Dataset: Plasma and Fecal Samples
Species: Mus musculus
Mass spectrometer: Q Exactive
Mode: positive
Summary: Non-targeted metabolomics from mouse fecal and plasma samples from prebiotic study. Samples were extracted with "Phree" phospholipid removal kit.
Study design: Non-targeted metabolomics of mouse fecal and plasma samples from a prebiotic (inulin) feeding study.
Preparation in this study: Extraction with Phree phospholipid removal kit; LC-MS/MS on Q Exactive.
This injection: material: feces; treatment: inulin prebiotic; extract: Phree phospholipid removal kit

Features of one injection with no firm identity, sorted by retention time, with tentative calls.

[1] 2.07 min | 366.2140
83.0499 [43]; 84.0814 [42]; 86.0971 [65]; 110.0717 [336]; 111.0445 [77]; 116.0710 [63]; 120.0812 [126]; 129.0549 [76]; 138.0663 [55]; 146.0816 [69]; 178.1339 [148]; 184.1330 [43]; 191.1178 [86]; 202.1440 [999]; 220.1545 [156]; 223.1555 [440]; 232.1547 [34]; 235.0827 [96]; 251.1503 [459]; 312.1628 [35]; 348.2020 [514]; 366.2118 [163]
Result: Candidate ion formulas, none certain: C17H28N5O4+, score 0.66; C16H32NO8+, score 0.33. Top candidate: [M+H]+ of C17H27N5O4. Under C17H28N5O4+: assigned ions: 348.2020 C17H26N5O3+, 251.1503 C12H19N4O2+, 235.0827 C10H11N4O3+, 223.1555 C11H19N4O+, 220.1545 C10H22NO4+, 202.1440 C10H20NO3+, 191.1178 C11H15N2O+, 184.1330 C10H18NO2+, 178.1339 C10H16N3+, 146.0816 C6H12NO3+, 138.0663 C6H8N3O+, 129.0549 C6H9O3+, 120.0812 C8H10N+, 116.0710 C5H10NO2+, 111.0445 C6H7O2+, 110.0717 C5H8N3+, 86.0971 C5H12N+, 84.0814 C5H10N+, 83.0499 C5H7O+.

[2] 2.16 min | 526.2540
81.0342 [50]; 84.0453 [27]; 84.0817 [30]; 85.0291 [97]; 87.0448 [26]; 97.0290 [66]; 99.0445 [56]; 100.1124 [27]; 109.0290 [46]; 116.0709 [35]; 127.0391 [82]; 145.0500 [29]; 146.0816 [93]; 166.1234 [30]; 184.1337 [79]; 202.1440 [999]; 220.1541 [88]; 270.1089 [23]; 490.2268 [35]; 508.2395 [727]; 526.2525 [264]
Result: Low-mass fragments fit 146.0816 C6H12NO3+, 99.0445 C5H7O2+, 97.0290 C5H5O2+, 85.0291 C4H5O2+, 81.0342 C5H5O+.

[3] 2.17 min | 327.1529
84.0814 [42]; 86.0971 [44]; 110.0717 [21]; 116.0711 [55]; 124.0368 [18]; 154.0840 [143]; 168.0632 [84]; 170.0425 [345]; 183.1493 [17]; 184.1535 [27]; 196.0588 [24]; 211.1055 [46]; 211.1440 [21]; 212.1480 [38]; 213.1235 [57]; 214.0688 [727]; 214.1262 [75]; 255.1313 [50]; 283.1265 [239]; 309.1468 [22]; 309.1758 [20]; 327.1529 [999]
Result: C13H24N2NaO6+; most likely C13H24N2O6 as [M+Na]+. No structure assigned.
Fragment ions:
84.0814: C5H10N+
86.0971: C5H12N+
116.0711: C5H10NO2+
154.0840: C6H13NNaO2+
168.0632: C6H11NNaO3+
170.0425: C5H9NNaO4+
211.1055: C8H16N2NaO3+
213.1235: C10H17N2O3+
214.0688: C7H13NNaO5+
255.1313: C10H20N2NaO4+ (C3H4O2 lost)
283.1265: C11H20N2NaO5+ (C2H4O lost)
327.1529: C13H24N2NaO6+ (precursor)

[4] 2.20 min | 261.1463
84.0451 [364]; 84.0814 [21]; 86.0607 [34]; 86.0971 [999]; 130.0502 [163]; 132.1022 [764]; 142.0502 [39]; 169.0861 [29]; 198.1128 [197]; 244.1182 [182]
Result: [M+H]+ of C11H20N2O5; a weak lead is gamma-Glutamylleucine, CC(C)CC(NC(=O)CCC(N)C(=O)O)C(=O)O or something close to it.
Fragment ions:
84.0451: C4H6NO+
86.0971: C5H12N+
130.0502: C5H8NO3+
132.1022: C6H14NO2+
198.1128: C10H16NO3+ (CH5NO2 lost)
244.1182: C11H18NO5+ (NH3 lost)
Structure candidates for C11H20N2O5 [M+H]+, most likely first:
gamma-Glutamylleucine, CC(C)CC(NC(=O)CCC(N)C(=O)O)C(=O)O 39%
gamma-Glu-Ile, CCC(C)C(NC(=O)CCC(N)C(=O)O)C(=O)O 11%
2-[[(4S)-4-amino-4-carboxybutanoyl]amino]hexanoic acid, CCCCC(NC(=O)CCC(N)C(=O)O)C(=O)O 3%
other 47%

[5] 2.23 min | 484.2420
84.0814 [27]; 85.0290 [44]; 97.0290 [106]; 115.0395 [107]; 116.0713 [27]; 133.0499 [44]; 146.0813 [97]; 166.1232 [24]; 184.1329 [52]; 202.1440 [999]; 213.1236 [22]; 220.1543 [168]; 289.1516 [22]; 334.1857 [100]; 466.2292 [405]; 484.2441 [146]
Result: Low-mass fragments fit 146.0813 C6H12NO3+, 115.0395 C5H7O3+, 97.0290 C5H5O2+.

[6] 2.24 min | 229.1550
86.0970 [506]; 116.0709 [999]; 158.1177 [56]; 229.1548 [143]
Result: [M+H]+ of C11H20N2O3; a weak lead is H-Ile-Pro-OH, CCC(C)C(N)C(=O)N1CCCC1C(=O)O or something close to it.
Fragment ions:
86.0970: C5H12N+
116.0709: C5H10NO2+
158.1177: C8H16NO2+ (C3H5NO lost)
229.1548: C11H21N2O3+ (precursor)
Structure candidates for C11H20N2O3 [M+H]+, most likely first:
H-Ile-Pro-OH, CCC(C)C(N)C(=O)N1CCCC1C(=O)O 39%
Leucylproline, CC(C)CC(N)C(=O)N1CCCC1C(=O)O 28%
other 33%

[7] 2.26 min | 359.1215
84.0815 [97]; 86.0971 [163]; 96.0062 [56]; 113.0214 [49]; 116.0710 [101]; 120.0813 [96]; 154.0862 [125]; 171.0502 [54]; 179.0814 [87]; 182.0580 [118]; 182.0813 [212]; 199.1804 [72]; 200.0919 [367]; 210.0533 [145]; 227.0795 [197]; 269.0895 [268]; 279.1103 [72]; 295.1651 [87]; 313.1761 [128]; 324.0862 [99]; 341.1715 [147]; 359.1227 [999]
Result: C16H20N2NaO6+; most likely C16H20N2O6 as [M+Na]+. No structure assigned. This ion alone may not settle the call.
Fragment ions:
84.0815: C5H10N+
86.0971: C5H12N+
96.0062: C2H3NNaO2+
113.0214: C3H6NaO3+
116.0710: C5H10NO2+
120.0813: C8H10N+
154.0862: C8H12NO2+
179.0814: C9H11N2O2+
182.0580: C10H9NNaO+
182.0813: C9H12NO3+
200.0919: C9H14NO4+
210.0533: C11H9NNaO2+
227.0795: C11H12N2NaO2+
269.0895: C13H14N2NaO3+ (C3H6O3 lost)
279.1103: C15H16N2NaO2+ (CH4O4 lost)
359.1227: C16H20N2NaO6+ (precursor)

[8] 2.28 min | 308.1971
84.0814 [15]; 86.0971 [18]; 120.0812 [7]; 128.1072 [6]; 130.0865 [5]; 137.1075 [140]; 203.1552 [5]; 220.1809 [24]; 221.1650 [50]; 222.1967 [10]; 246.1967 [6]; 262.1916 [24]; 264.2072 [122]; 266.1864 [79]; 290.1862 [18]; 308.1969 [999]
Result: C16H26N3O3+; most likely C16H25N3O3 as [M+H]+. No structure assigned. A better scan would help confirm this.
Fragment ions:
84.0814: C5H10N+
86.0971: C5H12N+
120.0812: C8H10N+
128.1072: C7H14NO+
137.1075: C8H13N2+
220.1809: C13H22N3+ (C3H4O3 lost)
221.1650: C13H21N2O+ (C3H5NO2 lost)
222.1967: C13H24N3+ (C3H2O3 lost)
246.1967: C15H24N3+ (CH2O3 lost)
262.1916: C15H24N3O+ (CH2O2 lost)
264.2072: C15H26N3O+ (CO2 lost)
266.1864: C14H24N3O2+ (C2H2O lost)
290.1862: C16H24N3O2+ (H2O lost)
308.1969: C16H26N3O3+ (precursor)
Structure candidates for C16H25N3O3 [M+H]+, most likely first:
CC(=O)NC(CCCCNCCCc1cccnc1)C(=O)O (in silico) 13%
CC(=O)NC(CCCCN=c1cc(C)n(C)c(C)c1)C(=O)O (in silico) 3%
other 84%

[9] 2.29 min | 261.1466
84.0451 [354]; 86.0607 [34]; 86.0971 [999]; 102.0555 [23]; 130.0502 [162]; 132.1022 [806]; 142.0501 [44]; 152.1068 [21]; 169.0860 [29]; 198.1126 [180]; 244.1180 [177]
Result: [M+H]+ of C11H20N2O5; a weak lead is gamma-Glutamylleucine, CC(C)CC(NC(=O)CCC(N)C(=O)O)C(=O)O or something close to it.
Fragment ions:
84.0451: C4H6NO+
86.0971: C5H12N+
130.0502: C5H8NO3+
132.1022: C6H14NO2+
142.0501: C6H8NO3+
198.1126: C10H16NO3+ (CH5NO2 lost)
244.1180: C11H18NO5+ (NH3 lost)
Structure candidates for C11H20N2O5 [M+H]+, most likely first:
gamma-Glutamylleucine, CC(C)CC(NC(=O)CCC(N)C(=O)O)C(=O)O 38%
gamma-Glu-Ile, CCC(C)C(NC(=O)CCC(N)C(=O)O)C(=O)O 11%
2-[[(4S)-4-amino-4-carboxybutanoyl]amino]hexanoic acid, CCCCC(NC(=O)CCC(N)C(=O)O)C(=O)O 3%
other 48%

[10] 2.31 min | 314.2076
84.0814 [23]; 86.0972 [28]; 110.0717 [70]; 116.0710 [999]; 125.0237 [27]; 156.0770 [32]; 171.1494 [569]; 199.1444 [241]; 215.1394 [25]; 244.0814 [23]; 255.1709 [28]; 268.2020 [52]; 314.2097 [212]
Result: [M+H]+ of C15H27N3O4; a weak lead is Val-Val-Pro, CC(C)C(N)C(=O)NC(C(=O)N1CCCC1C(=O)O)C(C)C or something close to it.
Fragment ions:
110.0717: C5H8N3+
116.0710: C5H10NO2+
171.1494: C9H19N2O+
199.1444: C10H19N2O2+
268.2020: C14H26N3O2+ (CH2O2 lost)
314.2097: C15H28N3O4+ (precursor)
Structure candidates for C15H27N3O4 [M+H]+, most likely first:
Val-Val-Pro, CC(C)C(N)C(=O)NC(C(=O)N1CCCC1C(=O)O)C(C)C 68%
other 32%

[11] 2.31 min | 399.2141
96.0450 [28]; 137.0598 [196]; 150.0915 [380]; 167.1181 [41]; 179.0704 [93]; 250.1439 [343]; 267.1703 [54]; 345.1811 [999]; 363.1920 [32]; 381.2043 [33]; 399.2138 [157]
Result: Candidate ion formulas, none certain: C19H31N2O7+, score 0.30.

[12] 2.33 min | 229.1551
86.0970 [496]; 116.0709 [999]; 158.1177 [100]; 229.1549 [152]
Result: [M+H]+ of C11H20N2O3; a weak lead is H-Ile-Pro-OH, CCC(C)C(N)C(=O)N1CCCC1C(=O)O or something close to it.
Fragment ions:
86.0970: C5H12N+
116.0709: C5H10NO2+
158.1177: C8H16NO2+ (C3H5NO lost)
229.1549: C11H21N2O3+ (precursor)
Structure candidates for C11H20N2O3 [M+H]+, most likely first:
H-Ile-Pro-OH, CCC(C)C(N)C(=O)N1CCCC1C(=O)O 35%
Leucylproline, CC(C)CC(N)C(=O)N1CCCC1C(=O)O 15%
other 50%

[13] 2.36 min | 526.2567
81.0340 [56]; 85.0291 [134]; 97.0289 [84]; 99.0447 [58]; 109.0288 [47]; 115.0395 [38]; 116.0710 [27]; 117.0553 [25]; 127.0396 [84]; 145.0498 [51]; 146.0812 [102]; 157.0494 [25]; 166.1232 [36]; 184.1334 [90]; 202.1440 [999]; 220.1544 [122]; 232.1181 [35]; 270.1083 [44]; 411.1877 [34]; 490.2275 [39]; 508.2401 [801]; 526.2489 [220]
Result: Low-mass fragments fit 146.0812 C6H12NO3+, 127.0396 C6H7O3+, 99.0447 C5H7O2+, 97.0289 C5H5O2+, 85.0291 C4H5O2+, 81.0340 C5H5O+.

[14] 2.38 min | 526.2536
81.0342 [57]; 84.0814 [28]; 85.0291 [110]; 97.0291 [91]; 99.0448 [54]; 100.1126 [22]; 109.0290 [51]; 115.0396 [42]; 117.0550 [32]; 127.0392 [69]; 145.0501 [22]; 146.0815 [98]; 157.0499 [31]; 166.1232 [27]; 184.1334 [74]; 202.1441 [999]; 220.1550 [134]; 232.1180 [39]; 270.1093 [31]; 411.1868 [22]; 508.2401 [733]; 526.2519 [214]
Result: Low-mass fragments fit 146.0815 C6H12NO3+, 127.0392 C6H7O3+, 109.0290 C6H5O2+, 99.0448 C5H7O2+, 97.0291 C5H5O2+, 85.0291 C4H5O2+, 81.0342 C5H5O+.

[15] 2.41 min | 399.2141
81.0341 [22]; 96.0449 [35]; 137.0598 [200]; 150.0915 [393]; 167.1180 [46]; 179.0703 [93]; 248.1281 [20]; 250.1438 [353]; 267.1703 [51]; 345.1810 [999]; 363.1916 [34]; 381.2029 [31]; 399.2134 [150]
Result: Candidate ion formulas, none certain: C19H31N2O7+, score 0.33.

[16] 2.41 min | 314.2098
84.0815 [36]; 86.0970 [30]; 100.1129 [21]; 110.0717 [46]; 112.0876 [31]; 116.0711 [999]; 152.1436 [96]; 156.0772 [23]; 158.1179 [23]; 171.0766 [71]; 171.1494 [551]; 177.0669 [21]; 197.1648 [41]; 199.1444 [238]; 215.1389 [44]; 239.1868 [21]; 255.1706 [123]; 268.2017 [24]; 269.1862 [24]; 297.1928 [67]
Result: [M+H]+ of C15H27N3O4; a weak lead is Val-Val-Pro, CC(C)C(N)C(=O)NC(C(=O)N1CCCC1C(=O)O)C(C)C or something close to it. Class: Carboxylic acids and derivatives.
Fragment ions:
110.0717: C5H8N3+
116.0711: C5H10NO2+
152.1436: C10H18N+
171.0766: C7H11N2O3+
171.1494: C9H19N2O+
197.1648: C11H21N2O+
199.1444: C10H19N2O2+
215.1389: C10H19N2O3+ (C5H9NO lost)
255.1706: C13H23N2O3+ (C2H5NO lost)
Structure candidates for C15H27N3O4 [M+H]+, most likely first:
Val-Val-Pro, CC(C)C(N)C(=O)NC(C(=O)N1CCCC1C(=O)O)C(C)C 66%
other 34%

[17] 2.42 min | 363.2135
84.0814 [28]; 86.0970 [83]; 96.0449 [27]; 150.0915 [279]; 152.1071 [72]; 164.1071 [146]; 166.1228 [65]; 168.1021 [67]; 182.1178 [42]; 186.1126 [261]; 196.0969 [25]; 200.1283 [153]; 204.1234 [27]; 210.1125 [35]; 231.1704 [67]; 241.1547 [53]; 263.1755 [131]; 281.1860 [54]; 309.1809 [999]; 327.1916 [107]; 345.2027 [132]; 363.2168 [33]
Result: C16H31N2O7+; most likely C16H30N2O7 as [M+H]+. No structure assigned.
Fragment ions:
86.0970: C5H12N+
150.0915: C9H12NO+
152.1071: C9H14NO+
164.1071: C10H14NO+
166.1228: C10H16NO+
168.1021: C9H14NO2+
182.1178: C10H16NO2+
186.1126: C9H16NO3+
200.1283: C10H18NO3+
231.1704: C11H23N2O3+
241.1547: C12H21N2O3+
263.1755: C15H23N2O2+
281.1860: C15H25N2O3+ (CH6O4 lost)
309.1809: C16H25N2O4+ (3 H2O lost)
327.1916: C16H27N2O5+ (2 H2O lost)
345.2027: C16H29N2O6+ (H2O lost)
363.2168: C16H31N2O7+ (precursor)

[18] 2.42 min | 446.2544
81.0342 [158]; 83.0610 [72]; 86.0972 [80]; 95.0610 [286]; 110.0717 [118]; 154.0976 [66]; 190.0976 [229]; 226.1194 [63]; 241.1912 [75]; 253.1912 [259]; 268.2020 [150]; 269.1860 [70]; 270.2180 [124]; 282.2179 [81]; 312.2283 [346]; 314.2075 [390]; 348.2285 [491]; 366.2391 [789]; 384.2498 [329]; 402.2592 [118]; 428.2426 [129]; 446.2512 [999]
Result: Low-mass fragments fit 154.0976 C7H12N3O+, 95.0610 C5H7N2+, 86.0972 C5H12N+, 83.0610 C4H7N2+, 81.0342 C5H5O+.

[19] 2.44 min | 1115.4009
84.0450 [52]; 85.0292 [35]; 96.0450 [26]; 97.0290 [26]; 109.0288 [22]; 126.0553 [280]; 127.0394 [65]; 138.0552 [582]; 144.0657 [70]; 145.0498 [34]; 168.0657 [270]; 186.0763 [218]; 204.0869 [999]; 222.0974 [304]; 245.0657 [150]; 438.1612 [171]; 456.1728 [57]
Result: Low-mass fragments fit 144.0657 C6H10NO3+, 138.0552 C7H8NO2+, 127.0394 C6H7O3+, 126.0553 C6H8NO2+, 84.0450 C4H6NO+.

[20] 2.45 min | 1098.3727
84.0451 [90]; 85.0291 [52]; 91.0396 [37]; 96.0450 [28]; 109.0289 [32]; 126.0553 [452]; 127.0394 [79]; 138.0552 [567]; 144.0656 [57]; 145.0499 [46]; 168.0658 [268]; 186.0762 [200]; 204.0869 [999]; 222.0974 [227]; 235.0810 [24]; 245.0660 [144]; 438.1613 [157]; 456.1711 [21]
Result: Low-mass fragments fit 144.0656 C6H10NO3+, 138.0552 C7H8NO2+, 127.0394 C6H7O3+, 126.0553 C6H8NO2+, 85.0291 C4H5O2+, 84.0451 C4H6NO+.

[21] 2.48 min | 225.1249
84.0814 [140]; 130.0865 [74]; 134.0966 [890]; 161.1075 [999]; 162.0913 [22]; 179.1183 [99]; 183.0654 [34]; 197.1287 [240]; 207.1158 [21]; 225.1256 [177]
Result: Tentatively 2-amino-6-(2-formylpyrrol-1-yl)hexanoic acid, NC(CCCCn1cccc1C=O)C(=O)O (C11H16N2O3, [M+H]+).
Fragment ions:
84.0814: C5H10N+
130.0865: C6H12NO2+ (C5H5NO lost)
134.0966: C9H12N+ (C2H5NO3 lost)
161.1075: C10H13N2+ (CH2O2 + H2O lost)
179.1183: C10H15N2O+ (CH2O2 lost)
197.1287: C10H17N2O2+ (CO lost)
225.1256: C11H17N2O3+ (precursor)
Structure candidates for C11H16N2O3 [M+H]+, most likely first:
2-amino-6-(2-formylpyrrol-1-yl)hexanoic acid, NC(CCCCn1cccc1C=O)C(=O)O 53%
other 47%

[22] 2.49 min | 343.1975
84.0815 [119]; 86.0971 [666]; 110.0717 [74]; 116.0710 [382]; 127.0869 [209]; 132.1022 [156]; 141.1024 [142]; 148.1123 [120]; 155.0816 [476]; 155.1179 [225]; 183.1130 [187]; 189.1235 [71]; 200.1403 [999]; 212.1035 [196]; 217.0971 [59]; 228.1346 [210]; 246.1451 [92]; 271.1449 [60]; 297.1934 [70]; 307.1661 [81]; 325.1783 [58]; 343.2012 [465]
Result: [M+H]+ of C15H26N4O5; a weak lead is Asn-Leu-Pro, CC(C)CC(NC(=O)C(N)CC(N)=O)C(=O)N1CCCC1C(=O)O or something close to it. Class: Carboxylic acids and derivatives. A better scan would help confirm this.
Fragment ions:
84.0815: C5H10N+
86.0971: C5H12N+
110.0717: C5H8N3+
116.0710: C5H10NO2+
127.0869: C6H11N2O+
132.1022: C6H14NO2+
141.1024: C7H13N2O+
148.1123: C10H14N+
155.0816: C7H11N2O2+
155.1179: C8H15N2O+
183.1130: C9H15N2O2+
189.1235: C8H17N2O3+
200.1403: C9H18N3O2+
212.1035: C9H14N3O3+
217.0971: C12H13N2O2+
228.1346: C10H18N3O3+
246.1451: C10H20N3O4+ (C5H7NO lost)
297.1934: C14H25N4O3+ (CH2O2 lost)
343.2012: C15H27N4O5+ (precursor)
Structure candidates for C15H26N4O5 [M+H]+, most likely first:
Asn-Ile-Pro, CCC(C)C(NC(=O)C(N)CC(N)=O)C(=O)N1CCCC1C(=O)O 22%
Asn-Leu-Pro, CC(C)CC(NC(=O)C(N)CC(N)=O)C(=O)N1CCCC1C(=O)O 7%
other 71%
